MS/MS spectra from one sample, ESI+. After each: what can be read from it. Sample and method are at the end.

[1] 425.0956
93.0682(9)
145.0995(15)
154.0648(9) C11H8N+
159.1176(9)
161.1314(12)
199.1472(12)
231.0929(9)
259.0835(12)
269.0530(11) C14H9N2O4+
271.0517(9)
276.0856(8)
287.0826(16)
293.0841(8)
305.0835(14)
307.0722(9) C17H11N2O4+
315.0737(36) C19H11N2O3+
316.0812(18) C16H14NO6+
317.0847(36)
332.0763(11) C16H14NO7+ (loss of C5H3NO)
333.0846(58) C19H13N2O4+ (loss of C2H4O4)
334.0824(21) C20H14O5+•
335.0633(11) C18H11N2O5+ (loss of C3H6O3)
343.0703(21) C20H11N2O4+ (loss of CH6O4)
344.0709(13)
353.2490(9)
361.0768(89) C17H15NO8+•
362.0837(29)
371.0621(100)
371.2452(9)
372.0686(16) C18H14NO8+ (loss of C3H3N)
389.0759(83) C21H13N2O6+ (loss of 2 H2O)
390.0804(26)
407.0807(35)
408.0921(9)
408.1265(27)
425.0954(13) C21H17N2O8+ (precursor)
ID: Ion C21H17N2O8+, likely [M+H]+ of C21H16N2O8; structure open. tR 291 s.

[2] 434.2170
153.0673(5)
178.0776(14) C14H10+•
179.0821(8)
180.0811(36) C13H10N+
181.0831(8)
190.0661(33)
191.0692(11)
192.0666(8)
205.0774(3)
206.0823(14) C14H10N2+•
207.0912(100) C14H11N2+
208.0935(11)
235.0964(38) C14H11N4+
236.1019(6)
291.1491(6) C19H19N2O+
ID: Composition C24H28N5O3+; not identified further. tR 298 s.
Candidates, with the chance of each: Valeryl-4-hydroxyvalsartan, CC(O)CCC(=O)N(Cc1ccc(-c2ccccc2-c2nn[nH]n2)cc1)C(C(=O)O)C(C)C as [M+H-H2O]+: 30%; C=CCCC(=O)N(Cc1ccc(-c2ccccc2-c2nn[nH]n2)cc1)C(C(=O)O)C(C)C as [M+H]+: 27%; not listed: 43%

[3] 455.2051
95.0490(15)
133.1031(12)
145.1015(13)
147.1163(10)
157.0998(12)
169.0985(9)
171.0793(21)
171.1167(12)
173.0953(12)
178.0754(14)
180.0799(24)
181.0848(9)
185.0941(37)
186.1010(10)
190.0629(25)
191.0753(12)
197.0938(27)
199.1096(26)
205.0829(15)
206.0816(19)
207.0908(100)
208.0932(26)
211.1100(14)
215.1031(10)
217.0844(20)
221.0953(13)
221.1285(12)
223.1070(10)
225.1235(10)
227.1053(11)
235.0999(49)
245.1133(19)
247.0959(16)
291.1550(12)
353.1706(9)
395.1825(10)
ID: Composition C26H31O7+; not identified further. This scan alone may not settle the call. tR 299 s.

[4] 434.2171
121.1035(4)
140.0517(4)
153.0694(8) C12H9+
178.0768(12) C14H10+•
179.0819(6) C9H11N2O2+
180.0805(38) C13H10N+
190.0632(21) C14H8N+
191.0706(7) C11H11O3+
192.0673(6)
194.0950(3)
205.0758(5) C14H9N2+
206.0826(13) C14H10N2+•
207.0908(100) C14H11N2+
208.0945(14)
209.1018(3)
210.0872(3)
235.0963(36) C14H11N4+
236.0993(3)
ID: Composition C24H28N5O3+; not identified further. tR 299 s.
Candidates, with the chance of each: Valeryl-4-hydroxyvalsartan, CC(O)CCC(=O)N(Cc1ccc(-c2ccccc2-c2nn[nH]n2)cc1)C(C(=O)O)C(C)C as [M+H-H2O]+: 30%; C=CCCC(=O)N(Cc1ccc(-c2ccccc2-c2nn[nH]n2)cc1)C(C(=O)O)C(C)C as [M+H]+: 27%; not listed: 43%

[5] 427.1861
91.0535(5) C7H7+
95.0839(5) C7H11+
100.1120(5) C6H14N+
113.0633(5)
121.1008(13) C9H13+
145.0927(4)
146.0252(5)
158.1125(6)
161.1284(7) C7H17N2O2+
166.9995(5)
190.0613(5)
202.0479(6) C11H8NO3+
203.0625(5)
208.0637(5)
209.1313(6) C16H17+
214.0491(5) C12H8NO3+
215.1521(5) C14H19N2+
228.1756(6)
251.1764(5) C19H23+
265.0598(14) C15H9N2O3+
283.0803(6)
291.1490(9) C19H19N2O+
323.9000(6)
365.1638(5)
391.1616(100) C23H23N2O4+ (loss of 2 H2O)
392.1657(25)
409.1741(79) C23H25N2O5+ (loss of H2O)
410.1731(11)
411.1701(6)
427.1797(11) C23H27N2O6+ (precursor)
ID: Ion C23H27N2O6+, likely [M+H]+ of C23H26N2O6; structure open. tR 299 s.

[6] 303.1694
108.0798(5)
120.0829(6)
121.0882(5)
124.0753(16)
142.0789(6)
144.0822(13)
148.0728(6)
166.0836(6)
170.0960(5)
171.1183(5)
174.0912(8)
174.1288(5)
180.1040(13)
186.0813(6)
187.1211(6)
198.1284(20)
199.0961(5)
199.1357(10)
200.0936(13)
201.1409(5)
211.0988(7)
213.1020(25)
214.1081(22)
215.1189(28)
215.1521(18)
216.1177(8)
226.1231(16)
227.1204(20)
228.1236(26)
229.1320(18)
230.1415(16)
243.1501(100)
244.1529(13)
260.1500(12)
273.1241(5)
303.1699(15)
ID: Composition C17H23N2O3+; not identified further. tR 304 s.

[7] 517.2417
95.0489(24) C6H7O+
131.0851(23) C10H11+
135.1161(20) C10H15+
157.1029(21)
171.0805(20) C12H11O+
171.1142(35)
173.0958(18) C12H13O+
181.1000(19) C14H13+
183.0798(20) C13H11O+
183.1114(27)
185.0944(100) C13H13O+
186.0973(23)
187.1115(23) C13H15O+
197.0954(29) C14H13O+
199.1099(41) C14H15O+
203.1044(21) C13H15O2+
213.0915(25) C14H13O2+
231.0987(17) C14H15O3+
236.1181(18) C17H16O+•
237.1242(32)
238.1304(23)
245.1146(45) C15H17O3+
247.1045(17)
249.1214(23)
251.1363(24)
274.1294(18)
275.1391(18)
289.1482(22)
293.1458(24)
335.1647(23) C22H23O3+
337.1742(20)
351.1927(39) C23H27O3+
361.1791(19)
393.2043(18) C25H29O4+
397.1951(19)
477.1866(34)
ID: Best ion formula, uncertain: C28H37O9+. tR 306 s.
Candidates for C28H36O9 [M+H]+, with the chance of each: CC(=O)OC1CC(O)C23COC(O)C1(C)C2CC(O)C1(C)C3C(=O)CC2(C)C(c3ccoc3)CC3OC321: 39%; not listed: 61%

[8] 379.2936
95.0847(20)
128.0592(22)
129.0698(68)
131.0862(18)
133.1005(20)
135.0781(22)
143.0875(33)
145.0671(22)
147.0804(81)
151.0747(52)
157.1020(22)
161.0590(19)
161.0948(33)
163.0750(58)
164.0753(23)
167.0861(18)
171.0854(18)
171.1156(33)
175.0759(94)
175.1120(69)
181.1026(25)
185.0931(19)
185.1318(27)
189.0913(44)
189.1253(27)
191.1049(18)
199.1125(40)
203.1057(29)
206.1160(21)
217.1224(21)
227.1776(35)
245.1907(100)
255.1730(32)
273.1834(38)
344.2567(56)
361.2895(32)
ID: Losses from the precursor: H2O + NH3 to 344.2567. Small ions: 171.1156 C13H15+, 133.1005 C10H13+, 129.0698 C10H9+, 95.0847 C7H11+. tR 308 s.

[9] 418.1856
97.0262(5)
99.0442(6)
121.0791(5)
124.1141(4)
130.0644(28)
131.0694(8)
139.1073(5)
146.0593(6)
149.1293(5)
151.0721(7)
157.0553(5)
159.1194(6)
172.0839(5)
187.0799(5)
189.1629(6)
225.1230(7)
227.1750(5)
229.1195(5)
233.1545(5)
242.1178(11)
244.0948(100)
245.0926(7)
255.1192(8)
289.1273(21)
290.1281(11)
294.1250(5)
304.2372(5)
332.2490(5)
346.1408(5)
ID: Small ions: 130.0644 C9H8N+, 99.0442 C5H7O2+. Possible markers: 130.0644 (indole methylene). tR 308 s.

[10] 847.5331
129.0497(6)
133.0826(5)
143.0635(9)
155.0372(5) C4H11O4S+
167.1083(5)
179.1042(4)
189.1642(6) C14H21+
195.1146(4) C15H15+
217.1208(6) C14H17O2+
246.0730(4)
263.0540(5) C13H11O6+
297.1121(7)
317.1457(4)
339.2694(14) C21H39OS+
343.1410(5) C13H27O8S+
357.2764(100) C24H37O2+
358.2791(23)
403.2462(6)
460.2501(5)
508.1669(5)
608.2665(5)
845.3885(4)
ID: Best ion formula, uncertain: C48H79O10S+. tR 313 s.

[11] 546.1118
91.0548(3)
93.0730(3)
136.0427(4)
153.0764(3)
175.1091(3)
177.1273(5)
236.0856(5)
325.1632(3)
331.0677(12)
332.0674(5)
349.0768(8)
355.2539(4)
357.0510(8)
366.0648(4)
439.0829(6)
448.0846(4)
449.0820(4)
456.0852(5)
464.0936(8) C24H18NO9+ (loss of C3H2N2O)
465.1039(4)
466.0927(4)
468.0140(3)
492.0784(39) C27H14N3O7+ (loss of 3 H2O)
493.0833(9)
494.0952(3)
500.1010(3)
510.0905(100) C27H16N3O8+ (loss of 2 H2O)
511.0921(22)
512.0959(6)
528.0994(49) C27H18N3O9+ (loss of H2O)
529.0968(14)
546.1097(19) C27H20N3O10+ (precursor)
ID: Ion C27H20N3O10+, likely [M+H]+ of C27H19N3O10; structure open. tR 318 s.
Candidates for C27H19N3O10 [M+H]+, with the chance of each: O=C(O)c1cc(N=C2C=C(Nc3ccc(O)c(C(=O)O)c3)C(=Nc3ccc(O)c(C(=O)O)c3)C=C2O)ccc1O: 16%; not listed: 84%

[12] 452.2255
102.0519(5)
105.0709(5)
107.0837(7)
109.0993(4)
133.1003(7) C10H13+
154.0443(4)
166.0633(4) C12H8N+
168.0787(11) C12H10N+
175.1206(4)
177.0680(5) C14H9+
180.1135(4)
194.0747(24)
195.0926(11)
196.0732(24)
197.0864(6)
205.0753(10) C14H9N2+
206.0826(6)
207.0693(7)
207.0945(7)
210.0867(5) C9H12N3O3+
217.1138(4)
222.0749(9)
223.0861(100) C14H11N2O+
224.0784(7)
225.1061(5)
226.0855(11) C14H12NO2+
235.0910(6)
251.0886(35) C11H13N3O4+•
255.2106(5) C19H27+
257.2246(4)
263.0653(5)
301.1552(5)
307.1425(21) C19H19N2O2+
308.1408(4)
346.2619(5)
437.2127(5)
ID: Best ion formula, uncertain: C24H30N5O4+. tR 320 s.
Candidates for C24H29N5O4 [M+H]+, with the chance of each: CCCCC(=O)N(Cc1ccc(-c2ccccc2-c2nn[nH]n2)c(O)c1)C(C(=O)O)C(C)C (in silico): 9%; CCCCC(=O)N(Cc1ccc(-c2ccccc2-c2nn[nH]n2)cc1O)C(C(=O)O)C(C)C (in silico): 4%; not listed: 87%

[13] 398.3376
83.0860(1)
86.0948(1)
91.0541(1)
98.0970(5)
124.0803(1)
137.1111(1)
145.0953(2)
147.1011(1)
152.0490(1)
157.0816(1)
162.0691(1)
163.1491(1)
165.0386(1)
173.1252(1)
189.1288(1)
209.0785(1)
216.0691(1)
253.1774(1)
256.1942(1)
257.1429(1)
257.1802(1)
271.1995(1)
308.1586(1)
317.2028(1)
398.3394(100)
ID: Small ions: 145.0953 C6H13N2O2+, 98.0970 C6H12N+, 91.0541 C7H7+, 86.0948 C5H12N+, 83.0860 C6H11+. Possible markers: 91.0541 (benzyl or tropylium), 86.0948 (leucine or isoleucine immonium). tR 322 s.

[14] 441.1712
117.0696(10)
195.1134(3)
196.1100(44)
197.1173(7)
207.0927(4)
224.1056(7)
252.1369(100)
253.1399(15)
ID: Losses from the precursor: C12H20O10 to 117.0696. Small ions: 117.0696 C9H9+. tR 323 s.

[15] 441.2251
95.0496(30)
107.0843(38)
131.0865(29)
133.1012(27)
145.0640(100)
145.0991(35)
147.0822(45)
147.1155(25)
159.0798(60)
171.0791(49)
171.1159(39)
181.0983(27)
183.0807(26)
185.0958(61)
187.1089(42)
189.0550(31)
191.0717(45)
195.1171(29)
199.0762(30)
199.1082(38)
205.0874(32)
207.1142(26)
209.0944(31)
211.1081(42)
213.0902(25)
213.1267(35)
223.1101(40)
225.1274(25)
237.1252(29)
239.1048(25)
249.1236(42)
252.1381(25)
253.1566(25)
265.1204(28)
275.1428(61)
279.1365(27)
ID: Small ions: 171.1159 C13H15+, 133.1012 C10H13+, 95.0496 C6H7O+. tR 329 s.

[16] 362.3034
91.0537(4) C7H7+
93.0702(6) C7H9+
103.0544(6) C8H7+
105.0693(3)
111.0769(3)
117.0687(11) C9H9+
119.0858(100) C9H11+
120.0890(8)
123.0801(4) C8H11O+
135.0833(4)
161.0981(3)
187.1103(3)
242.2108(14) C14H28NO2+
244.2269(4) C14H30NO2+
ID: Ion C23H40NO2+, likely [M]+ of C23H40NO2; structure open. tR 329 s.

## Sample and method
The study covers: Homo sapiens, Bacteria
Acquired on: Orbitrap Fusion
Preparation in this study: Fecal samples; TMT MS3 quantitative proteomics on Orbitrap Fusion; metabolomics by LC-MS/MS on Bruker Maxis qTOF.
Data set: UC Severity Multiomics MSV000082094
